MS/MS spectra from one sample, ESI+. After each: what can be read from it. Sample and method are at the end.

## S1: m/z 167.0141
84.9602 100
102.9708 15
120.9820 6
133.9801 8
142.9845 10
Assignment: Reads as inorganic or metal-containing ion. RT = 3.6 min

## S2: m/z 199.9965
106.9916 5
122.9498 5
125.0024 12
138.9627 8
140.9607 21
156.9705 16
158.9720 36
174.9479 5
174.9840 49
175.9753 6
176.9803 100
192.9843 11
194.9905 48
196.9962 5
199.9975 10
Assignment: Reads as inorganic or metal-containing ion. RT = 5.2 min

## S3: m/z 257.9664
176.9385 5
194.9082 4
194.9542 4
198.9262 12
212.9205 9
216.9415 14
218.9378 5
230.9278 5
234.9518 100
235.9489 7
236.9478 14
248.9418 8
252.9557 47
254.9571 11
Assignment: Reads as inorganic or metal-containing ion. RT = 4.0 min

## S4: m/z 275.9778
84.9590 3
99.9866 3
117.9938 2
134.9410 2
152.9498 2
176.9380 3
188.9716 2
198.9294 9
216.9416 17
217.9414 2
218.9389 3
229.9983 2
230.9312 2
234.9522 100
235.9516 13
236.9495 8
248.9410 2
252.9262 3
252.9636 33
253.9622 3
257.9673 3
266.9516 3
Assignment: Reads as inorganic or metal-containing ion. RT = 3.4 min

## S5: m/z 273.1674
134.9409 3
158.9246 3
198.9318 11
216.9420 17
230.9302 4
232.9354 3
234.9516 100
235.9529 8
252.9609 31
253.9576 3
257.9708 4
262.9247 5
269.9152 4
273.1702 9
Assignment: Reads as inorganic or metal-containing ion. RT = 3.3 min

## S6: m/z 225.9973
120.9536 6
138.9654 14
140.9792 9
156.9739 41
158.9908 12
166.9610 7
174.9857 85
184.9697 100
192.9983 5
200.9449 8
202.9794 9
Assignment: Reads as inorganic or metal-containing ion. RT = 3.7 min

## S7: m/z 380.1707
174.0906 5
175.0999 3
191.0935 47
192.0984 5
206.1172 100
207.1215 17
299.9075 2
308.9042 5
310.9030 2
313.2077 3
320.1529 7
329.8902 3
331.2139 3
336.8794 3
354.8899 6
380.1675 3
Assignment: Main product ions: 206.1172 C12H16NO2+, 174.0906 C11H12NO+. Ion C19H26NO7+, likely [M+H]+ of C19H25NO7; structure open. RT = 3.5 min

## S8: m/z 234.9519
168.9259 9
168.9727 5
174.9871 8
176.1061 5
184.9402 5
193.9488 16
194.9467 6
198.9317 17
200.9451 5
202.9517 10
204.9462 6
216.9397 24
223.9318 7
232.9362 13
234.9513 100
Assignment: Reads as inorganic or metal-containing ion. RT = 3.2 min

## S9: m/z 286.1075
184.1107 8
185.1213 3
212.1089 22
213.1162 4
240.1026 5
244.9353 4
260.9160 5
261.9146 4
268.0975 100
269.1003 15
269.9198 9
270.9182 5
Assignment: Neutral losses: H2O to 268.0975. Likely Coumarin 343, O=C(O)c1cc2cc3c4c(c2oc1=O)CCCN4CCC3 (C16H15NO4, [M+H]+). Likely class: Coumarins and derivatives. RT = 5.0 min.
Structure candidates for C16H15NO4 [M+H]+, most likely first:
  Coumarin 343, O=C(O)c1cc2cc3c4c(c2oc1=O)CCCN4CCC3, p=82%
  other, p=18%

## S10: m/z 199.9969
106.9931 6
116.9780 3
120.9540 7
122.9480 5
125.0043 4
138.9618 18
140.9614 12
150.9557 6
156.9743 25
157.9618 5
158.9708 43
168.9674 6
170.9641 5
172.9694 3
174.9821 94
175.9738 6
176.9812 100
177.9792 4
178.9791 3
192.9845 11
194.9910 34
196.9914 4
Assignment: Reads as inorganic or metal-containing ion. RT = 3.2 min

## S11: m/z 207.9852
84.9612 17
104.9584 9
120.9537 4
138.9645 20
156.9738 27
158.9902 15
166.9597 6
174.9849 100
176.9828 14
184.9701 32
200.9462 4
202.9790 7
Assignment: Reads as inorganic or metal-containing ion. RT = 3.6 min

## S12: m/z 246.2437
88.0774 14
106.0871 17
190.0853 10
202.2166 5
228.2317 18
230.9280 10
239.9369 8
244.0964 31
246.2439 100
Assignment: The ion is C14H32NO2+. A better scan would help confirm this. RT = 4.5 min

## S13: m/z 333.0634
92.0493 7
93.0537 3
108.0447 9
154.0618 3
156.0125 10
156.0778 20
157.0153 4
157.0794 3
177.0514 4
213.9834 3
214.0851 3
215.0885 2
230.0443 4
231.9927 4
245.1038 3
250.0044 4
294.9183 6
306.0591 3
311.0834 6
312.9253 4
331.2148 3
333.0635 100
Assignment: [M+Na]+ of C12H14N4O4S; best candidate, uncertain: Sulfadimethoxine, COc1cc(NS(=O)(=O)c2ccc(N)cc2)nc(OC)n1. Likely class: Benzene and substituted derivatives. RT = 3.8 min.
Structure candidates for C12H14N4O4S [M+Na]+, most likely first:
  Sulfadimethoxine, COc1cc(NS(=O)(=O)c2ccc(N)cc2)nc(OC)n1, p=69%
  sulphamoprine, COc1cc(OC)nc(NS(=O)(=O)c2ccc(N)cc2)n1, p=5%
  Sulfadoxine, COc1ncnc(NS(=O)(=O)c2ccc(N)cc2)c1OC, p=4%
  other, p=22%

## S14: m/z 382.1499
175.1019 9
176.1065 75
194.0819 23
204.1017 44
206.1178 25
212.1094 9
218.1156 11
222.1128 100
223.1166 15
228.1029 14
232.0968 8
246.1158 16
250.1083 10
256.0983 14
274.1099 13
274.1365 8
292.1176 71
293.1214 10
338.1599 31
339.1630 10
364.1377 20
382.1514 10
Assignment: Neutral losses: CO2 to 338.1599, C5H8O4 to 250.1083, C6H8O6 to 206.1178. Assigned ions: 292.1176 C15H18NO5+, 222.1128 C12H16NO3+, 204.1017 C12H14NO2+, 176.1065 C11H14NO+. Ion C18H24NO8+, likely [M+H]+ of C18H23NO8; structure open. RT = 3.4 min

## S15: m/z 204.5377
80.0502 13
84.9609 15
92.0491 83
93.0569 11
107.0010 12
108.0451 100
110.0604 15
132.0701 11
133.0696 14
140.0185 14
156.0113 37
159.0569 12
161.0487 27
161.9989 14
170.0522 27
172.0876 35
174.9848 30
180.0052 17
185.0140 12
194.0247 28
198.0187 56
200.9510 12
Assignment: No confident formula. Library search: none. RT = 3.9 min

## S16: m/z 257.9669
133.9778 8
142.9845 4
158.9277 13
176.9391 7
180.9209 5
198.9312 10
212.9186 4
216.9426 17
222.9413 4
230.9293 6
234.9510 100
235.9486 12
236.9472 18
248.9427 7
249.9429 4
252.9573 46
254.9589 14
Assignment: Reads as inorganic or metal-containing ion. RT = 3.3 min

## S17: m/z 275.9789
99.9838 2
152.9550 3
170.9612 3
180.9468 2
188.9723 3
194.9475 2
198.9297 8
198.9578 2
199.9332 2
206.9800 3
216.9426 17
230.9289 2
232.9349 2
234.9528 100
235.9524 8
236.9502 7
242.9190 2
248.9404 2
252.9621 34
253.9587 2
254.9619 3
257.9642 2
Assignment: Reads as inorganic or metal-containing ion. RT = 4.0 min

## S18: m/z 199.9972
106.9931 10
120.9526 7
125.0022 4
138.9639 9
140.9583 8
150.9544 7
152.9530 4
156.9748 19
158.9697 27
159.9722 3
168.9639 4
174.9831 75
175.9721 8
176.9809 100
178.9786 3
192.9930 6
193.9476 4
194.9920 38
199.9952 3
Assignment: Reads as inorganic or metal-containing ion. RT = 3.9 min

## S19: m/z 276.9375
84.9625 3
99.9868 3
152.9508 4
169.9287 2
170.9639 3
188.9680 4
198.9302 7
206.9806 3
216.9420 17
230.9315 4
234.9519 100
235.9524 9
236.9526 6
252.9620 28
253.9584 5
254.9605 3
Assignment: Reads as inorganic or metal-containing ion. RT = 4.3 min

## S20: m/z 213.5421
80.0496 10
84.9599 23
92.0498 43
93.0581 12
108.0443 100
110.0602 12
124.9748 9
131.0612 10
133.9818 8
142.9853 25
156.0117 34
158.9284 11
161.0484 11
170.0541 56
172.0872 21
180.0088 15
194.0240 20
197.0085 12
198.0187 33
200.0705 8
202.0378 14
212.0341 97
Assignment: No confident formula. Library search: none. RT = 3.8 min

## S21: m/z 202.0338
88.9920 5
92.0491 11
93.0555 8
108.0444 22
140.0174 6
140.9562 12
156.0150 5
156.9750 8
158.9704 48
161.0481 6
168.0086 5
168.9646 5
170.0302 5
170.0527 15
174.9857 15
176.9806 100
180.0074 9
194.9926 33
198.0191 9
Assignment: Reads as inorganic or metal-containing ion. RT = 3.8 min

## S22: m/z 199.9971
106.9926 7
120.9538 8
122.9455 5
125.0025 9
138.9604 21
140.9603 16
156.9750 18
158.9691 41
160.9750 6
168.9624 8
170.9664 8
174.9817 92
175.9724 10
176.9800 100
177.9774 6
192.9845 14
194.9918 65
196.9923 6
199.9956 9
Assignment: Reads as inorganic or metal-containing ion. RT = 4.7 min

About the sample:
MS platform: impact
Preparation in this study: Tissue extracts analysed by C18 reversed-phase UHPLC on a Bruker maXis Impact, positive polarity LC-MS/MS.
Method: C18 RP-UHPLC positive maXis Impact
Run type: standard
Material: standard mix
